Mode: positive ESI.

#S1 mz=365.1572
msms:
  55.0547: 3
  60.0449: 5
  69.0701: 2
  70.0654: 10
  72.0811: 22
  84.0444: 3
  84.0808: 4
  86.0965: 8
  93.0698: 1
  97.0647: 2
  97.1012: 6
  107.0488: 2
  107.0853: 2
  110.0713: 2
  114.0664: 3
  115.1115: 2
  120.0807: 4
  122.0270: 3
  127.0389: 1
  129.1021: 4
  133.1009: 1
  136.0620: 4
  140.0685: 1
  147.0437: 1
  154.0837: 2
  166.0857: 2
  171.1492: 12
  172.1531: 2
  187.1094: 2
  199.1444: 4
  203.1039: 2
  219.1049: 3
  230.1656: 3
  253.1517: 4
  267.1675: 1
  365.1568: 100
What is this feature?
Mass differences fit C6H10O5 to 203.1039. Small ions: 133.1009 C10H13+, 120.0807 C8H10N+, 107.0853 C8H11+, 97.1012 C7H13+, 93.0698 C7H9+, 86.0965 C5H12N+, 84.0808 C5H10N+, 84.0444 C4H6NO+, 72.0811 C4H10N+, 70.0654 C4H8N+, 69.0701 C5H9+, 60.0449 C2H6NO+, 55.0547 C4H7+. No formula scored well. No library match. tR 2.3 min.

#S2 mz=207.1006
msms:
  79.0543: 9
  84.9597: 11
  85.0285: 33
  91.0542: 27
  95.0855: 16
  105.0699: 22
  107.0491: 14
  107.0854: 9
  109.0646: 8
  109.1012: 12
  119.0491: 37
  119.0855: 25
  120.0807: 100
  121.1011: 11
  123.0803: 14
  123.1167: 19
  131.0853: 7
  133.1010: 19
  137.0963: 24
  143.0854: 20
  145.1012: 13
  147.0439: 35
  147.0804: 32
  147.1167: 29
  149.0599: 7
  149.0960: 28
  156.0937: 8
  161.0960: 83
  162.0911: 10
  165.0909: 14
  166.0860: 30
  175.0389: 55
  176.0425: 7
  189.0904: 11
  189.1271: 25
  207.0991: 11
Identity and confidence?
Mass differences fit CH2O2 to 161.0960, C2H4O2 to 147.0804, CH2O2 + H2O to 143.0854, C2H2O3 to 133.1010. Small ions: 147.1167 C11H15+, 145.1012 C11H13+, 143.0854 C11H11+, 137.0963 C9H13O+, 133.1010 C10H13+, 131.0853 C10H11+, 123.1167 C9H15+, 121.1011 C9H13+, 119.0855 C9H11+, 109.1012 C8H13+, 107.0854 C8H11+, 105.0699 C8H9+, 95.0855 C7H11+, 91.0542 C7H7+, 85.0285 C4H5O2+, 79.0543 C6H7+. No formula scored well. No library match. tR 2.3 min.

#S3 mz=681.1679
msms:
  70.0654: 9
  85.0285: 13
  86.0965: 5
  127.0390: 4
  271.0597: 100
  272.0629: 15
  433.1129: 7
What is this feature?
[M+H]+ of C30H32O18; a weak lead is O=C(O)CC(=O)OCC1OC(Oc2ccc(-c3cc(=O)c4c(O)cc(OC5OC(CO)C(O)C(O)C5O)cc4o3)cc2)C(O)C(O)C1O or something close to it. tR 2.3 min.
Peak assignments: m/z 85.0285 C4H5O2+; m/z 127.0390 C6H7O3+; m/z 271.0597 C15H11O5+; m/z 433.1129 C21H21O10+

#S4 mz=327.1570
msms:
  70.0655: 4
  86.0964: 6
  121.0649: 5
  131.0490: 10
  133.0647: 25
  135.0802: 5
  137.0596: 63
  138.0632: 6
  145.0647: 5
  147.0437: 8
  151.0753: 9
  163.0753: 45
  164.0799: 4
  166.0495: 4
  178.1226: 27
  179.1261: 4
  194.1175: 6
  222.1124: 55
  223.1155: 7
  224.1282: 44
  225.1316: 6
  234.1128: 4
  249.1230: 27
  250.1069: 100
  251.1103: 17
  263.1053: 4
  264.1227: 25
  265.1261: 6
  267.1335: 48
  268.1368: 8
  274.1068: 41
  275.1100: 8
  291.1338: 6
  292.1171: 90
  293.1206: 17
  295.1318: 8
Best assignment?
Best ion formula, uncertain: C20H23O4+. The call may need more than this one scan. Some main peaks are unassigned, so the spectrum may be mixed. tR 2.3 min.

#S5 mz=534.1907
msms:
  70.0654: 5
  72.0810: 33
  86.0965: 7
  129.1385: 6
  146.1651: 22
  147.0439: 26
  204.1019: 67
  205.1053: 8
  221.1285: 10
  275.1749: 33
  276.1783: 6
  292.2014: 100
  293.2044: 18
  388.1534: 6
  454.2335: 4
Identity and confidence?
Ion C25H32N3O8S+, likely [M+H]+ of C25H31N3O8S; structure open. Class: Organic sulfuric acids and derivatives. tR 2.4 min.
Possible structures for C25H31N3O8S [M+H]+ (probability): O=C(C=Cc1ccc(O)cc1)NCCCCNCCCNC(=O)C=Cc1ccc(O)c(OS(=O)(=O)O)c1 (in silico) 0.12; O=C(C=Cc1ccc(O)cc1)NCCCCNCCCNC(=O)C=Cc1ccc(OS(=O)(=O)O)c(O)c1 (in silico) 0.05; none of these 0.83
Peak assignments: m/z 70.0654 C4H8N+; m/z 72.0810 C4H10N+; m/z 86.0965 C5H12N+; m/z 129.1385 C7H17N2+; m/z 146.1651 C7H20N3+; m/z 147.0439 C9H7O2+; m/z 204.1019 C12H14NO2+; m/z 221.1285 C12H17N2O2+; m/z 275.1749 C16H23N2O2+; m/z 292.2014 C16H26N3O2+

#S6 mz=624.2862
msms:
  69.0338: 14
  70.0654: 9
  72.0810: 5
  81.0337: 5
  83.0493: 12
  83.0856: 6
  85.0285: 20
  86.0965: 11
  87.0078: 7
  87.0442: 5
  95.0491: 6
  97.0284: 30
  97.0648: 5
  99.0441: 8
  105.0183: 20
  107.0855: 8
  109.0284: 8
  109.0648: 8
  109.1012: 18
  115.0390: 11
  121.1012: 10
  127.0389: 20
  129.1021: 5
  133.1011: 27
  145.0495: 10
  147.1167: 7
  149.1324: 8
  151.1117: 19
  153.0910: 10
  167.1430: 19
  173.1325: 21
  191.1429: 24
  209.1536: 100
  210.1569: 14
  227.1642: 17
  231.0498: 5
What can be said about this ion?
[M+NH4]+ of C27H42O15; a weak lead is CC(CCC1C(CO)=CC(=O)CC1(C)C)OC1OC(COC(=O)CC(=O)O)C(O)C(O)C1OC1OCC(O)(CO)C1O or something close to it. tR 2.4 min.
Possible structures for C27H42O15 [M+NH4]+ (probability): CC(CCC1C(CO)=CC(=O)CC1(C)C)OC1OC(COC(=O)CC(=O)O)C(O)C(O)C1OC1OCC(O)(CO)C1O 0.23; none of these 0.77
Peak assignments: m/z 69.0338 C4H5O+; m/z 81.0337 C5H5O+; m/z 83.0493 C5H7O+; m/z 83.0856 C6H11+; m/z 85.0285 C4H5O2+; m/z 87.0078 C3H3O3+; m/z 87.0442 C4H7O2+; m/z 95.0491 C6H7O+; m/z 97.0284 C5H5O2+; m/z 97.0648 C6H9O+; m/z 99.0441 C5H7O2+; m/z 105.0183 C3H5O4+; m/z 107.0855 C8H11+; m/z 109.0284 C6H5O2+; m/z 109.0648 C7H9O+; m/z 109.1012 C8H13+; m/z 115.0390 C5H7O3+; m/z 121.1012 C9H13+; m/z 127.0389 C6H7O3+; m/z 133.1011 C10H13+; m/z 145.0495 C6H9O4+; m/z 147.1167 C11H15+; m/z 149.1324 C11H17+; m/z 151.1117 C10H15O+; m/z 153.0910 C9H13O2+; m/z 167.1430 C11H19O+; m/z 173.1325 C13H17+; m/z 191.1429 C13H19O+; m/z 209.1536 C13H21O2+; m/z 227.1642 C13H23O3+; m/z 231.0498 C9H11O7+

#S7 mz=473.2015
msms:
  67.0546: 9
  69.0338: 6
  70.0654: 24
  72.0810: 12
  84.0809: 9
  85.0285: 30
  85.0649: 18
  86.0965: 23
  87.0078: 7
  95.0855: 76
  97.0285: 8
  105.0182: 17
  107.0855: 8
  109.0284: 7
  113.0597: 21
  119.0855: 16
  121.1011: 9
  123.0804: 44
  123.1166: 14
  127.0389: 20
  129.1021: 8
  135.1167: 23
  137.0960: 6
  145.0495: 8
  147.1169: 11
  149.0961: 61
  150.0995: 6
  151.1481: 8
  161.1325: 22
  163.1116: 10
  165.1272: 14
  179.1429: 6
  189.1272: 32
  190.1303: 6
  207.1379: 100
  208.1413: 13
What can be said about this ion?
Mass differences fit C12H20O10 to 149.0961. Small ions: 161.1325 C12H17+, 151.1481 C11H19+, 147.1169 C11H15+, 135.1167 C10H15+, 123.1166 C9H15+, 121.1011 C9H13+, 119.0855 C9H11+, 107.0855 C8H11+, 105.0182 C3H5O4+, 97.0285 C5H5O2+, 95.0855 C7H11+, 87.0078 C3H3O3+, 86.0965 C5H12N+, 85.0649 C5H9O+, 85.0285 C4H5O2+, 84.0809 C5H10N+, 72.0810 C4H10N+, 70.0654 C4H8N+, 69.0338 C4H5O+, 67.0546 C5H7+. No formula scored well. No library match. tR 2.4 min.

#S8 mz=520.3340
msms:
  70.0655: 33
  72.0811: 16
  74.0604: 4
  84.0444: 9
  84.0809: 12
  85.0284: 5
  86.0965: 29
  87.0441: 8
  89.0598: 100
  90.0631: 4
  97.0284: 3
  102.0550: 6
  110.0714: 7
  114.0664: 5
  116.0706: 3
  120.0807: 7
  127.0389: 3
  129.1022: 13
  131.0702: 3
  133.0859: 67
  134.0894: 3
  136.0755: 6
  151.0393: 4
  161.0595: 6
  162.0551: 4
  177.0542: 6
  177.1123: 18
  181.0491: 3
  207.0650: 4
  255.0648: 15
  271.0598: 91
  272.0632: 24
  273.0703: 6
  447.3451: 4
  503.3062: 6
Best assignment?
Best ion formula, uncertain: C22H50NO12+. Class: Organooxygen compounds. tR 2.4 min.
Peak assignments: m/z 85.0284 C4H5O2+; m/z 87.0441 C4H7O2+; m/z 89.0598 C4H9O2+; m/z 133.0859 C6H13O3+; m/z 161.0595 C10H9O2+; m/z 162.0551 C9H8NO2+; m/z 177.0542 C10H9O3+; m/z 177.1123 C8H17O4+; m/z 207.0650 C11H11O4+; m/z 503.3062 C22H47O12+ (loss of NH3)

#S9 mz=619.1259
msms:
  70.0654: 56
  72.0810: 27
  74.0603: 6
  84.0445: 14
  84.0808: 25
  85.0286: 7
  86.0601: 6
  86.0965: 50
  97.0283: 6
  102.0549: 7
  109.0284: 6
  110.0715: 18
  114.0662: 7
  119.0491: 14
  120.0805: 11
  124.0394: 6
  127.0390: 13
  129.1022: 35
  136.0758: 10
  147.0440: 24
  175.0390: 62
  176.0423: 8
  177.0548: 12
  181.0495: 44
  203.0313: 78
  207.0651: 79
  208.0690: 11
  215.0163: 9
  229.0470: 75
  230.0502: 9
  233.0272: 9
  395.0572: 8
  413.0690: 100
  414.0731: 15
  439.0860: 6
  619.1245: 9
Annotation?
Small ions: 136.0758 C8H10NO+, 124.0394 C6H6NO2+, 120.0805 C8H10N+, 102.0549 C4H8NO2+, 86.0965 C5H12N+, 86.0601 C4H8NO+, 85.0286 C4H5O2+, 84.0808 C5H10N+, 84.0445 C4H6NO+, 74.0603 C3H8NO+, 72.0810 C4H10N+, 70.0654 C4H8N+. No formula scored well. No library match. tR 2.4 min.

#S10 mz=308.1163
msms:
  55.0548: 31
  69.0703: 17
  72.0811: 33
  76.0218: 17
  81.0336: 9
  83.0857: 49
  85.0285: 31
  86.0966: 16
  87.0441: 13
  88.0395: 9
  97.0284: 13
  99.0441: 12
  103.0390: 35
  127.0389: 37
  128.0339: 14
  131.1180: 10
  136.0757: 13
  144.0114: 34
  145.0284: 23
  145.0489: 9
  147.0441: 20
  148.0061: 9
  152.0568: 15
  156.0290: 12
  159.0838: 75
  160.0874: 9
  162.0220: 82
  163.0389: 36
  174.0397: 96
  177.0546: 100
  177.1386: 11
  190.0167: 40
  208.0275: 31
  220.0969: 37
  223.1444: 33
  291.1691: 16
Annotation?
Formula candidates: C12H22NO6S+ (95% of fragment height). If right, neutral C12H21NO6S, [M+H]+. Under C12H22NO6S+: assigned ions: 220.0969 C12H14NO3+, 208.0275 C6H10NO5S+, 190.0167 C6H8NO4S+, 177.0546 C10H9O3+, 174.0397 C6H8NO5+, 163.0389 C9H7O3+, 162.0220 C5H8NO3S+, 159.0838 C8H15OS+, 156.0290 C6H6NO4+, 148.0061 C4H6NO3S+, 147.0441 C9H7O2+, 145.0489 C6H9O4+, 145.0284 C9H5O2+, 144.0114 C5H6NO2S+, 136.0757 C8H10NO+, 128.0339 C5H6NO3+, 127.0389 C6H7O3+, 103.0390 C4H7O3+, 99.0441 C5H7O2+, 97.0284 C5H5O2+, 88.0395 C3H6NO2+, 87.0441 C4H7O2+, 86.0966 C5H12N+, 85.0285 C4H5O2+, 83.0857 C6H11+, 81.0336 C5H5O+, 76.0218 C2H6NS+, 72.0811 C4H10N+, 69.0703 C5H9+, 55.0548 C4H7+. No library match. tR 2.4 min.

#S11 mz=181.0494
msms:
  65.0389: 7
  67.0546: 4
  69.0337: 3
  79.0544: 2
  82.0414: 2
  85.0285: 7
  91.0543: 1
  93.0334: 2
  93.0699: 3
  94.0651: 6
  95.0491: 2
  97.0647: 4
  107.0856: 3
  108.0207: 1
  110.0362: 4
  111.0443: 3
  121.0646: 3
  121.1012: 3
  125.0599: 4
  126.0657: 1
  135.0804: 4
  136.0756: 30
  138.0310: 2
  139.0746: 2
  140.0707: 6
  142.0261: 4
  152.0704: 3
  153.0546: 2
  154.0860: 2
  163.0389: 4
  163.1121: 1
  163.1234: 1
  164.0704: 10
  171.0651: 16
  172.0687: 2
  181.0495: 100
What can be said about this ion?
Ion formula C9H9O4+; adduct and structure open. tR 2.4 min.

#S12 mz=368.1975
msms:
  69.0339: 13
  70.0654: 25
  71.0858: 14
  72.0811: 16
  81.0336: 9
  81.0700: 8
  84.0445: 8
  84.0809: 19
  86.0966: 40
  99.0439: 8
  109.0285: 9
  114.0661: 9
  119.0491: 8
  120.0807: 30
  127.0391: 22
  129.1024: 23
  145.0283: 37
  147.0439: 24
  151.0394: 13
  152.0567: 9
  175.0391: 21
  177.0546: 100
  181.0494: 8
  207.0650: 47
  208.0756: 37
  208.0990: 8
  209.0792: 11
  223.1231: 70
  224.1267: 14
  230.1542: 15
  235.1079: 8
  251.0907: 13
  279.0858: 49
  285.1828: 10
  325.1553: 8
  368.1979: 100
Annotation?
Small ions: 129.1024 C6H13N2O+, 127.0391 C6H7O3+, 120.0807 C8H10N+, 114.0661 C4H8N3O+, 109.0285 C6H5O2+, 86.0966 C5H12N+, 84.0809 C5H10N+, 84.0445 C4H6NO+, 81.0700 C6H9+, 81.0336 C5H5O+, 72.0811 C4H10N+, 71.0858 C5H11+, 70.0654 C4H8N+, 69.0339 C4H5O+. No formula scored well. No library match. tR 2.4 min.

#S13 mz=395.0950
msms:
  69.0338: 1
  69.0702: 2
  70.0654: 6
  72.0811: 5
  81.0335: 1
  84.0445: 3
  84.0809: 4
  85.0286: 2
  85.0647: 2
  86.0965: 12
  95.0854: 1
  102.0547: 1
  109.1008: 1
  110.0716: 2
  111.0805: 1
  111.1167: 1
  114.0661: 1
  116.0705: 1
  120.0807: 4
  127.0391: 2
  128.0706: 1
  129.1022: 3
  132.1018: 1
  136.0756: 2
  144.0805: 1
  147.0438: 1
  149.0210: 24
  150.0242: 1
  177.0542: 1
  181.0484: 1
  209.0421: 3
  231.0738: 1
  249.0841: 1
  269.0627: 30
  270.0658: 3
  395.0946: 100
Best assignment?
Small ions: 127.0391 C6H7O3+, 120.0807 C8H10N+, 86.0965 C5H12N+, 85.0286 C4H5O2+, 84.0809 C5H10N+, 84.0445 C4H6NO+, 72.0811 C4H10N+, 70.0654 C4H8N+, 69.0702 C5H9+. No formula scored well. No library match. tR 2.4 min.

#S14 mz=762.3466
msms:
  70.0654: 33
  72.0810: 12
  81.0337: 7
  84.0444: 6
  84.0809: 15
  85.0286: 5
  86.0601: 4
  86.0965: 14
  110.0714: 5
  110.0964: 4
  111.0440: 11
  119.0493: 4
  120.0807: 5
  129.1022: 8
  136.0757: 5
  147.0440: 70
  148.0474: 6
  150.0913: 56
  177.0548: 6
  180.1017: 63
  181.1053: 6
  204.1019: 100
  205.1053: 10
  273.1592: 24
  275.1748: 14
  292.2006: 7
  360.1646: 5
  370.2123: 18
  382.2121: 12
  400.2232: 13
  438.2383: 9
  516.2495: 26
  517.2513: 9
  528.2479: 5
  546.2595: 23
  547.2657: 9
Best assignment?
Small ions: 120.0807 C8H10N+, 86.0965 C5H12N+, 84.0809 C5H10N+, 84.0444 C4H6NO+, 81.0337 C5H5O+, 72.0810 C4H10N+, 70.0654 C4H8N+. No formula scored well. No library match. tR 2.4 min.

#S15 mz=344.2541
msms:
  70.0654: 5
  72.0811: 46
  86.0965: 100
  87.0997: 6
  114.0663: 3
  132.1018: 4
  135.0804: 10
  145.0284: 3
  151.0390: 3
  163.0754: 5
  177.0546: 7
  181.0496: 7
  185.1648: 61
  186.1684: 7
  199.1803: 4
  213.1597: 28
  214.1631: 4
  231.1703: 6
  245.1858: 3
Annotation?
[M+H]+ of C17H33N3O4; a weak lead is Val-Leu-Ile, CCC(C)C(NC(=O)C(CC(C)C)NC(=O)C(N)C(C)C)C(=O)O or something close to it. Class: Polypeptides. tR 2.4 min.
Possible structures for C17H33N3O4 [M+H]+ (probability): Val-Ile-Ile, CCC(C)C(NC(=O)C(NC(=O)C(N)C(C)C)C(C)CC)C(=O)O 0.06; Val-Ile-Leu, CCC(C)C(NC(=O)C(N)C(C)C)C(=O)NC(CC(C)C)C(=O)O 0.04; Val-Leu-Ile, CCC(C)C(NC(=O)C(CC(C)C)NC(=O)C(N)C(C)C)C(=O)O 0.03; none of these 0.87
Peak assignments: m/z 70.0654 C4H8N+; m/z 72.0811 C4H10N+; m/z 86.0965 C5H12N+; m/z 132.1018 C6H14NO2+; m/z 135.0804 C9H11O+; m/z 163.0754 C10H11O2+; m/z 177.0546 C10H9O3+; m/z 181.0496 C9H9O4+; m/z 185.1648 C10H21N2O+; m/z 199.1803 C11H23N2O+; m/z 213.1597 C11H21N2O2+; m/z 231.1703 C11H23N2O3+

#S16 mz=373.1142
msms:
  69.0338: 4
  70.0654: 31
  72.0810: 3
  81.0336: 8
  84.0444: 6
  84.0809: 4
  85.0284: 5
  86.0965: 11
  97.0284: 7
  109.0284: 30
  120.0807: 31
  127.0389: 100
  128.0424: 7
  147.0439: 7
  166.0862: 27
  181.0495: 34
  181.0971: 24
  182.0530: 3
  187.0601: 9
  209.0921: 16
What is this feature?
Small ions: 120.0807 C8H10N+, 86.0965 C5H12N+, 85.0284 C4H5O2+, 84.0444 C4H6NO+, 81.0336 C5H5O+, 70.0654 C4H8N+. Formula candidates: C17H17N4O6+ (96% of fragment height). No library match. tR 2.4 min.

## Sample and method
Source: Mus musculus
Acquired on: Q Exactive
Study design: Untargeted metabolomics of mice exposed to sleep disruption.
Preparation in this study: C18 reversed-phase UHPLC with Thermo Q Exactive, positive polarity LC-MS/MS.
Sample metadata: strain: C57BL/6N; method: C18 reversed-phase UHPLC, positive mode, Q Exactive; treatment: sleep disruption (group not specified)
Data set: ONR MouseStudy
Keywords: Sleep disruption
